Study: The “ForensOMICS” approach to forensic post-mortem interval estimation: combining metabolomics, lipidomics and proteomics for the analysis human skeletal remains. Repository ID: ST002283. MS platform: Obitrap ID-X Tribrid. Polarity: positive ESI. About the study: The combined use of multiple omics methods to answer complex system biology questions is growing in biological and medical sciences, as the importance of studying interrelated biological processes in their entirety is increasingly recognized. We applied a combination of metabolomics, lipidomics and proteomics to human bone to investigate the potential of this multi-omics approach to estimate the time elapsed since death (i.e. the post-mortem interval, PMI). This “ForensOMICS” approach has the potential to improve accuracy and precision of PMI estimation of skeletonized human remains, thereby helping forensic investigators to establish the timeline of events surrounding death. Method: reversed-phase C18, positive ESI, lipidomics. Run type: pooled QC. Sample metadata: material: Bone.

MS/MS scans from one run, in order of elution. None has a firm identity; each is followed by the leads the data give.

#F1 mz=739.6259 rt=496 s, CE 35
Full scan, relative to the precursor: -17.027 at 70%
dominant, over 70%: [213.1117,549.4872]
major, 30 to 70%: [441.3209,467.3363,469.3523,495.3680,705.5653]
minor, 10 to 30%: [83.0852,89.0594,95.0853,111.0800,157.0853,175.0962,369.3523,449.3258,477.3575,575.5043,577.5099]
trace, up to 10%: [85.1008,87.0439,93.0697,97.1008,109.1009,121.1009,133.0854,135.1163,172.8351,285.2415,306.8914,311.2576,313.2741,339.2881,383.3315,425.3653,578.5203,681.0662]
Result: Tentative composition C44H84NO7+.

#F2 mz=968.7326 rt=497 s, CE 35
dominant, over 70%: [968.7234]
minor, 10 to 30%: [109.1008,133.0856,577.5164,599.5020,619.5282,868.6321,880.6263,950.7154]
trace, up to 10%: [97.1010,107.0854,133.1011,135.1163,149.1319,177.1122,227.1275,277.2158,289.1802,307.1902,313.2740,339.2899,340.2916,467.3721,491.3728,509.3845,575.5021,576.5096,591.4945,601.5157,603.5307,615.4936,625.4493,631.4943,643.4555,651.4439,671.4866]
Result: Small ions: 149.1319 C11H17+, 135.1163 C10H15+, 109.1008 C8H13+, 107.0854 C8H11+, 97.1010 C7H13+. The spectrum may be mixed.

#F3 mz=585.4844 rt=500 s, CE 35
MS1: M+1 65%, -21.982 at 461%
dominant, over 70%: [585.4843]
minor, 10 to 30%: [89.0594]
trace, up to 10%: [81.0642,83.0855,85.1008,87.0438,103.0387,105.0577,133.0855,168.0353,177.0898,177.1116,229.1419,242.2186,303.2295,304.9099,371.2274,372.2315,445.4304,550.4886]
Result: Tentative composition C36H66NaO4+. This ion alone may not settle the call.
Fragment ions: 83.0855 C6H11+ | 85.1008 C6H13+ | 87.0438 C4H7O2+ | 103.0387 C4H7O3+ | 177.0898 C11H13O2+ | 303.2295 C18H32NaO2+ | 585.4843 C36H66NaO4+ precursor

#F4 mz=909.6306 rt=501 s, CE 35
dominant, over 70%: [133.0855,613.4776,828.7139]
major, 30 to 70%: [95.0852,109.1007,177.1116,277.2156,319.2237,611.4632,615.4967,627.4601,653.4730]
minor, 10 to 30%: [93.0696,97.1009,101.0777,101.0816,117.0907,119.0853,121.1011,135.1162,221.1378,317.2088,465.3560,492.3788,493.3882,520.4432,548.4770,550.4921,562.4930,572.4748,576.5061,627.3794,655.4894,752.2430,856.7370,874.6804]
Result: Small ions: 135.1162 C10H15+, 121.1011 C9H13+, 119.0853 C9H11+, 117.0907 C6H13O2+, 109.1007 C8H13+, 101.0816 C3H9N4+, 97.1009 C7H13+, 95.0852 C7H11+, 93.0696 C7H9+. The spectrum may be mixed.

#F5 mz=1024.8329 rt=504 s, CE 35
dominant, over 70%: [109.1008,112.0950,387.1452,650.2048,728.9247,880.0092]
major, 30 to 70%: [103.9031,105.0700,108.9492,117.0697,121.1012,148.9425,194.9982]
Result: Ion formula C67H110NO6+; adduct and structure open.

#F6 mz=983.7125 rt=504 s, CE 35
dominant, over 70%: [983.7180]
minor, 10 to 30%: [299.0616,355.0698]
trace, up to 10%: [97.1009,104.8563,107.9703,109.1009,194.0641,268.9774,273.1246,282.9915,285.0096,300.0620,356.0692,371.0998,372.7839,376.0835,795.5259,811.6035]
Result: Small ions: 109.1009 C8H13+, 97.1009 C7H13+.

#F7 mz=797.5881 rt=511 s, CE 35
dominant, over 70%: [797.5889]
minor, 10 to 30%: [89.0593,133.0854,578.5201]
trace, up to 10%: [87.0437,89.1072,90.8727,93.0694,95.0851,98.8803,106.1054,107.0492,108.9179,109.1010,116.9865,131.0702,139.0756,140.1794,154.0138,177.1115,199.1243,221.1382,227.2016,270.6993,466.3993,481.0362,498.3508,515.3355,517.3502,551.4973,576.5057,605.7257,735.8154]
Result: Small ions: 154.0138 C6H4NO4+, 139.0756 C8H11O2+, 131.0702 C6H11O3+, 109.1010 C8H13+, 107.0492 C7H7O+, 95.0851 C7H11+, 93.0694 C7H9+, 89.1072 C4H13N2+, 89.0593 C4H9O2+, 87.0437 C4H7O2+.

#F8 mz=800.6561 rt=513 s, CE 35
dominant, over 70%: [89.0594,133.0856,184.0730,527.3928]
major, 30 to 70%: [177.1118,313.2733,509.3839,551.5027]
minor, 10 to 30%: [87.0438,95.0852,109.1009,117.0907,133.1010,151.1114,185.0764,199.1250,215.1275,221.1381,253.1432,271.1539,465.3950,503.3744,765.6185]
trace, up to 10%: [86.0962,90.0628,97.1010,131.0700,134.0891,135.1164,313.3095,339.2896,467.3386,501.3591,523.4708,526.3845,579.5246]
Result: Small ions: 151.1114 C10H15O+, 135.1164 C10H15+, 131.0700 C6H11O3+, 117.0907 C6H13O2+, 109.1009 C8H13+, 97.1010 C7H13+, 95.0852 C7H11+, 89.0594 C4H9O2+, 87.0438 C4H7O2+, 86.0962 C5H12N+. The spectrum may be mixed.
